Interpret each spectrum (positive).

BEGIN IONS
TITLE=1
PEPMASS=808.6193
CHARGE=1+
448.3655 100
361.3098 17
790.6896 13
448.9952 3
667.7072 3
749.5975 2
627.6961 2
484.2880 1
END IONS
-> Ion formula C47H87NO7P+; adduct and structure open. This scan alone may not settle the call. Elutes at 1446 s.
Peaks: m/z 361.3098 C24H41O2+

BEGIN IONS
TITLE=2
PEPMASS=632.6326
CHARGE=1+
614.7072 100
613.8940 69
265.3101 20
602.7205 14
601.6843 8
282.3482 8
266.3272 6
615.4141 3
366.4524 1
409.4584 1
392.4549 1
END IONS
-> Likely inorganic or metal-containing ion. Elutes at 1467 s.

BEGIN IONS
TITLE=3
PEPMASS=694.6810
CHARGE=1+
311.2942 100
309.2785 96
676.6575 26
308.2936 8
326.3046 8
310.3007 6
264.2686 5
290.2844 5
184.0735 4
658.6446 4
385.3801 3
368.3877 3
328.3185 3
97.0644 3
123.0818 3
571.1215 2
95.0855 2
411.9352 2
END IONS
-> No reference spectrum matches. Tentative formulas, best first: C43H88N3O3+ 0.26. Elutes at 1499 s.

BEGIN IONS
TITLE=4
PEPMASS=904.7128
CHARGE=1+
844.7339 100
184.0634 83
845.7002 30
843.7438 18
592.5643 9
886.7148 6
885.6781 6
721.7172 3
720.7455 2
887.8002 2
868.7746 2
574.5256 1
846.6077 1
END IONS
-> Tentatively the lipid PC O-46:6 (C54H98NO7P, [M+H]+). This scan alone may not settle the call. Elutes at 1436 s.
Peaks: m/z 592.5643 C38H74NO3+; m/z 845.7002 C52H96NO5P+•

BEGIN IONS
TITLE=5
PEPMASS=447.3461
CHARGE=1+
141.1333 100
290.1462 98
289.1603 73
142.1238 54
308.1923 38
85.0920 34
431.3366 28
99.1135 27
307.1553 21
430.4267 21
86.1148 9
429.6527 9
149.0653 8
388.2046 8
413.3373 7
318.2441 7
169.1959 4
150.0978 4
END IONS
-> Tentative composition C28H47O4+. This scan alone may not settle the call. Some main peaks are unassigned, so the spectrum may be mixed. Elutes at 1511 s.

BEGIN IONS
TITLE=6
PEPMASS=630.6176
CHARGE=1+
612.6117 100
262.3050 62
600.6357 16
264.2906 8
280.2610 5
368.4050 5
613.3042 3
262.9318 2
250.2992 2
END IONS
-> Tentative composition C42H80NO2+. This scan alone may not settle the call. Elutes at 1478 s.

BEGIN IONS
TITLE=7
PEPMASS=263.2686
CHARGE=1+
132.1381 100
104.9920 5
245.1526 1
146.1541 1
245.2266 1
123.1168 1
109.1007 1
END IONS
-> Tentative composition C14H35N2O2+. Elutes at 1528 s.
Peaks: m/z 132.1381 C7H18NO+

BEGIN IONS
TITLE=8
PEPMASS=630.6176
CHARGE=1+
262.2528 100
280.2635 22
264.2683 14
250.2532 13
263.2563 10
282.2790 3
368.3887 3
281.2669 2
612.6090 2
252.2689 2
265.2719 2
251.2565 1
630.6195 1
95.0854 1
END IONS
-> Tentatively the lipid Cer 42:2;O2 (C42H81NO3, [M+H-H2O]+). Elutes at 1478 s.
Peaks: m/z 250.2532 C17H32N+; m/z 262.2528 C18H32N+; m/z 264.2683 C18H34N+; m/z 280.2635 C18H34NO+; m/z 630.6195 C42H80NO2+ precursor

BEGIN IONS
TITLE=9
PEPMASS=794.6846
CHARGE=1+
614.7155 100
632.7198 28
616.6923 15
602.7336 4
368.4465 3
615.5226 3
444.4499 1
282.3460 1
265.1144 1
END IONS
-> Ion formula C48H92NO7+; adduct and structure open. This scan alone may not settle the call. Some main peaks are unassigned, so the spectrum may be mixed. Elutes at 1466 s.

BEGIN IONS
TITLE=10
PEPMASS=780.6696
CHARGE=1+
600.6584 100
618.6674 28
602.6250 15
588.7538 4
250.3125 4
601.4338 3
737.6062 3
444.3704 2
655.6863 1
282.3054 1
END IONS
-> Ion C47H90NO7+, likely [M+H-H2O]+ of C47H91NO8; structure open. This scan alone may not settle the call. Elutes at 1440 s.
Peaks: m/z 602.6250 C41H80NO+

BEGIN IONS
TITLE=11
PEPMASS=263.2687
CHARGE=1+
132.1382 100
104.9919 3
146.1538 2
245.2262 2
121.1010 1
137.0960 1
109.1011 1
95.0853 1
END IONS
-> Tentative composition C14H35N2O2+. Elutes at 1502 s.
Peaks: m/z 132.1382 C7H18NO+

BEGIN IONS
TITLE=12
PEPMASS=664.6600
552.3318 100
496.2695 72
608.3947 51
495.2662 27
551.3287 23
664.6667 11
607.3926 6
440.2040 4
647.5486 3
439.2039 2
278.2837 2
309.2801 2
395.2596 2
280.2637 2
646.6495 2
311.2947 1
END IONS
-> Tentative composition C43H86NO3+. Some main peaks are unassigned, so the spectrum may be mixed. Elutes at 1535 s.

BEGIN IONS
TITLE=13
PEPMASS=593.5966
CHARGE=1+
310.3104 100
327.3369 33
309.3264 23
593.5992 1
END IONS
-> Likely CCCCCCCCCCCCCCCCCC(=O)NCCNC(=O)CCCCCCCCCCCCCCCCC or a close isomer (C38H76N2O2, [M+H]+). Elutes at 1438 s.
Peaks: m/z 309.3264 C20H41N2+; m/z 310.3104 C20H40NO+; m/z 327.3369 C20H43N2O+; m/z 593.5992 C38H77N2O2+ precursor
Possible structures for C38H76N2O2 [M+H]+ (probability): CCCCCCCCCCCCCCCCCC(=O)NCCNC(=O)CCCCCCCCCCCCCCCCC (0.75); none of these (0.25)

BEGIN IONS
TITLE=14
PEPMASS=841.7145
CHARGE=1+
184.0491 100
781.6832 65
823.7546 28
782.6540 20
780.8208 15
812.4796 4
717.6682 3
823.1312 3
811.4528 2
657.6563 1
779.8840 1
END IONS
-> Likely the lipid SM 44:2;O2 (C49H97N2O6P, [M+H]+). This scan alone may not settle the call. Elutes at 1461 s.
Peaks: m/z 781.6832 C48H94O5P+

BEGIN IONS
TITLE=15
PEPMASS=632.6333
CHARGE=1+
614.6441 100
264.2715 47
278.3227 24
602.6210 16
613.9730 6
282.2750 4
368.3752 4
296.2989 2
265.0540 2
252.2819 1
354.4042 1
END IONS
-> Tentative composition C42H82NO2+. Some main peaks are unassigned, so the spectrum may be mixed. Elutes at 1513 s.

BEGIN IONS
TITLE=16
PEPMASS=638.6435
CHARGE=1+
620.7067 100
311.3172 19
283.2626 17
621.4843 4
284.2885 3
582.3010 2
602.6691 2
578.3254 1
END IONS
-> Ion formula C41H84NO3+; adduct and structure open. This scan alone may not settle the call. Some main peaks are unassigned, so the spectrum may be mixed. Elutes at 1520 s.

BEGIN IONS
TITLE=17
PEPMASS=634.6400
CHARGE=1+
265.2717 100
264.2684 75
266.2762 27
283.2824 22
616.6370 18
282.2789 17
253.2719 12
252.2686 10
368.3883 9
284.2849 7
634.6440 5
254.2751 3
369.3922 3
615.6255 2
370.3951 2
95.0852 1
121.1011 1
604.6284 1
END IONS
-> Ion formula C42H82NO2+; adduct and structure open. What was isolated is the M+2 isotope of that ion. Elutes at 1522 s.

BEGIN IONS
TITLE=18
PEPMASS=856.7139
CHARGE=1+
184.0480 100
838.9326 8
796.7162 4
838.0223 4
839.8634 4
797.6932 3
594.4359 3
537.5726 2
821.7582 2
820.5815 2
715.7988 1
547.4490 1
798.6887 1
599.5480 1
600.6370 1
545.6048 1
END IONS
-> Tentative composition C50H99NO7P+. This scan alone may not settle the call. Elutes at 1507 s.

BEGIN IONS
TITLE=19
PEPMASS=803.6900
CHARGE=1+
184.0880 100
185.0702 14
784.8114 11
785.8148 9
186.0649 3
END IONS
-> Tentative composition C46H94N2O6P+. What was isolated is the M+2 isotope of that ion. Elutes at 1435 s.

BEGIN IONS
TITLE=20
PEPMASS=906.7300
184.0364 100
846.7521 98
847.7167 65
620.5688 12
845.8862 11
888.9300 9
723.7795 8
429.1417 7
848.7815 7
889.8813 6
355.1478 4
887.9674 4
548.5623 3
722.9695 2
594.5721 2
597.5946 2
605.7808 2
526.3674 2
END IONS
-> Likely the lipid PC O-46:5 (C54H100NO7P, [M+H]+). This scan alone may not settle the call. Elutes at 1490 s.
Peaks: m/z 184.0364 C4H11NO5P+; m/z 847.7167 C52H98NO5P+•

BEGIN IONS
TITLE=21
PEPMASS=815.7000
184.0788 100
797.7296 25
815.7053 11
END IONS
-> Tentative composition C47H96N2O6P+. Some main peaks are unassigned, so the spectrum may be mixed. Elutes at 1478 s.

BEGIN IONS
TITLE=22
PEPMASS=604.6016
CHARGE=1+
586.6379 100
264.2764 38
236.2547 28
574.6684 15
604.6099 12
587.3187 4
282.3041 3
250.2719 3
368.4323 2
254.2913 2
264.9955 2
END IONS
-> Ion formula C40H78NO2+; adduct and structure open. This scan alone may not settle the call. Some main peaks are unassigned, so the spectrum may be mixed. Elutes at 1480 s.

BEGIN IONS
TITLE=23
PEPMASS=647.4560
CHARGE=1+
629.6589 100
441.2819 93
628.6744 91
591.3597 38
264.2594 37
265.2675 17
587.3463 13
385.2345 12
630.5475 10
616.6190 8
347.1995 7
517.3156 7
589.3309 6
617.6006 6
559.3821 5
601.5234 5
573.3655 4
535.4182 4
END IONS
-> Tentative composition C42H64O3P+. This scan alone may not settle the call. Elutes at 1496 s.

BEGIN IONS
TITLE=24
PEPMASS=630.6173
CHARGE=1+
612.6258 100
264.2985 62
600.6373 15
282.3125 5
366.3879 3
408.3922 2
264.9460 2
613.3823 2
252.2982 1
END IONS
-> Tentative composition C42H80NO2+. This scan alone may not settle the call. Some main peaks are unassigned, so the spectrum may be mixed. Elutes at 1469 s.

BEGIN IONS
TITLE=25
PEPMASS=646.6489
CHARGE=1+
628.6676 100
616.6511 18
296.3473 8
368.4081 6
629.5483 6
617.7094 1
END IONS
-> Tentative composition C43H84NO2+. This scan alone may not settle the call. Some main peaks are unassigned, so the spectrum may be mixed. Elutes at 1533 s.

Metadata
Organism: Homo sapiens
Instrument: LTQ Velos ETD
Study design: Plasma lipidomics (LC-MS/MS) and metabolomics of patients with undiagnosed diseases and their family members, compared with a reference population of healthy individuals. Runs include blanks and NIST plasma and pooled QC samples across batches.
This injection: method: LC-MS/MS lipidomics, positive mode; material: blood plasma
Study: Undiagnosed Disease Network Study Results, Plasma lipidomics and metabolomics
